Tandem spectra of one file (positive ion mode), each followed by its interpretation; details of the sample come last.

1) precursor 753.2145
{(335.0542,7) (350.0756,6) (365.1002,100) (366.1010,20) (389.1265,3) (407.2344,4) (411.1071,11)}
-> Candidate ion formulas, none certain: C36H37N2O16+ 0.17. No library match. Eluted at 320 s.

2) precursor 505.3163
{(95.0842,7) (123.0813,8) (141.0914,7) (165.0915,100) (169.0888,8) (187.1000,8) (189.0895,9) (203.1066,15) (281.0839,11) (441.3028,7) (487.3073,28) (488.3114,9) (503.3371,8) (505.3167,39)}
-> Best ion formula, uncertain: C29H45O7+. Eluted at 356 s.
Assigned peaks: 123.0813 C8H11O+; 141.0914 C8H13O2+; 165.0915 C10H13O2+; 203.1066 C13H15O2+; 487.3073 C29H43O6+ (H2O lost); 505.3167 C29H45O7+ precursor

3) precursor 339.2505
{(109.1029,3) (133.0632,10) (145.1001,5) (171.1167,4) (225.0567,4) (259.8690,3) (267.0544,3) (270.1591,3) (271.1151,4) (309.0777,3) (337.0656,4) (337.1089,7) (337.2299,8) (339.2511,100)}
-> Best ion formula, uncertain: C18H36NaO4+. Eluted at 377 s.

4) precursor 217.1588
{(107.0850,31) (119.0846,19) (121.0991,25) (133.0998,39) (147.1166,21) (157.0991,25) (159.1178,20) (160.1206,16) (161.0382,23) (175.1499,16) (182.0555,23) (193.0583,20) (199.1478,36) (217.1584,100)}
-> The ion is C15H21O+. Eluted at 351 s.

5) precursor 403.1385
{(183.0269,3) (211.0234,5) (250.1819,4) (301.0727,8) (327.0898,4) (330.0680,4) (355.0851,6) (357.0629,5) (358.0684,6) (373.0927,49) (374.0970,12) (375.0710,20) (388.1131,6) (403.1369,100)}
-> Tentatively Nobiletin, COc1ccc(-c2cc(=O)c3c(OC)c(OC)c(OC)c(OC)c3o2)cc1OC or a related isomer (C21H22O8, [M+H]+). Eluted at 330 s.

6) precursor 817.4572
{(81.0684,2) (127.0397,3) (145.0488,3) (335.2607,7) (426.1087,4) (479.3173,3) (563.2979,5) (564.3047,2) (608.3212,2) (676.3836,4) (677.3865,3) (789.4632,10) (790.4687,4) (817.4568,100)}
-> Likely CC(C)CC1N=C(O)C(CC(C)C)N=C(O)C(CC(C)C)N=C(O)CN=C(O)CN=C(O)C(Cc2ccccc2)N=C(O)C2CCCN2C(=O)C2CCCN2C1=O or a close isomer (C41H62N8O8, [M+Na]+). Class: Carboxylic acids and derivatives. Another ion of the same compound would help confirm this. Eluted at 348 s.
Assigned peaks: 127.0397 C6H7O3+; 335.2607 C24H33N+•; 677.3865 C36H54N4NaO7+ (C5H8N4O lost); 789.4632 C40H62N8NaO7+ (CO lost); 817.4568 C41H62N8NaO8+ precursor

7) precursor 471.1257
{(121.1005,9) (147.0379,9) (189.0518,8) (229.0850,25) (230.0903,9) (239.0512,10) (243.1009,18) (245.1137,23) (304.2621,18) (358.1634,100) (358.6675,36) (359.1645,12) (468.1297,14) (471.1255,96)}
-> By mass alone: 121.1005 C9H13+. Formula: undetermined. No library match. Eluted at 369 s.

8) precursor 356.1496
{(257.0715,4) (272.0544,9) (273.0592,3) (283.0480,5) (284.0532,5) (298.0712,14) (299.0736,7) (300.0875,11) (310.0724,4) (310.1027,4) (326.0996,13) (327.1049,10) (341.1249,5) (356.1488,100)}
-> Best ion formula, uncertain: C20H22NO5+. This scan alone may not settle the call. Eluted at 388 s.

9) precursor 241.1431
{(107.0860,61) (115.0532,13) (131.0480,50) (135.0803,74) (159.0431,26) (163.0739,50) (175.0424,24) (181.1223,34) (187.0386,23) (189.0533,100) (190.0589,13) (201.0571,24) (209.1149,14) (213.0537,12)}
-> Best ion formula, uncertain: C13H21O4+. This scan alone may not settle the call. Eluted at 342 s.

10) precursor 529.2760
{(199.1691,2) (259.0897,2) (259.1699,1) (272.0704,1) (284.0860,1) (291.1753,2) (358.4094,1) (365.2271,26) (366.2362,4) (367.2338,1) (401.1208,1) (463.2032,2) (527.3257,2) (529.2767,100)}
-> Best ion formula, uncertain: C28H42NaO8+. This scan alone may not settle the call. Eluted at 376 s.

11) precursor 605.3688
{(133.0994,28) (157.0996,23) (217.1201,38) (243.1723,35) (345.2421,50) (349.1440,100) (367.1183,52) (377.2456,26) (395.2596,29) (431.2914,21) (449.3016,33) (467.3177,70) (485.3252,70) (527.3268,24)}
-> Formula: undetermined. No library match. Eluted at 325 s.

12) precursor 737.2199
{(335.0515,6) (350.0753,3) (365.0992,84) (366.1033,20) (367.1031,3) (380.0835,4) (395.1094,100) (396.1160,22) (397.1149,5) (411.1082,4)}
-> Candidate ion formulas, none certain: C36H37N2O15+ 0.10. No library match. Eluted at 295 s.

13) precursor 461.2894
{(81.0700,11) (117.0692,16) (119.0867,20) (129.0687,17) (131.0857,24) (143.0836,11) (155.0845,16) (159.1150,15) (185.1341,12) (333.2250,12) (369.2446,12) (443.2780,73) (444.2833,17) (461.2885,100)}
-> Best ion formula, uncertain: C27H41O6+. Eluted at 367 s.

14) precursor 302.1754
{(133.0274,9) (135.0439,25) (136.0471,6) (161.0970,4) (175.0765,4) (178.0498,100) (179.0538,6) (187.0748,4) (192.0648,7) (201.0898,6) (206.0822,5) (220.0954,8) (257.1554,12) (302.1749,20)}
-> Best ion formula, uncertain: C18H24NO3+. This scan alone may not settle the call. Eluted at 399 s.
Assigned peaks: 133.0274 C8H5O2+ (C10H19NO lost); 135.0439 C8H7O2+ (C10H17NO lost); 161.0970 C11H13O+ (C7H11NO2 lost); 178.0498 C9H8NO3+ (C9H16 lost); 187.0748 C12H11O2+ (C6H13NO lost); 192.0648 C10H10NO3+ (C8H14 lost); 206.0822 C11H12NO3+ (C7H12 lost); 302.1749 C18H24NO3+ precursor

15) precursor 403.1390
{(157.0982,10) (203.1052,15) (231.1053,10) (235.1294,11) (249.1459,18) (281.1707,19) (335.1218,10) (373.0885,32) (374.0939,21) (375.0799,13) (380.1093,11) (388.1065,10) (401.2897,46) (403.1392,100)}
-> Formula: undetermined. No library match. Eluted at 391 s.

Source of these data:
Source: Citrus sinensis
MS platform: maXis 4G
Preparation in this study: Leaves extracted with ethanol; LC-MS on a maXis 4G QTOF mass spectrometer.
Extract: ethanol
Method: maXis 4G LC-MS
Material: leaf
Data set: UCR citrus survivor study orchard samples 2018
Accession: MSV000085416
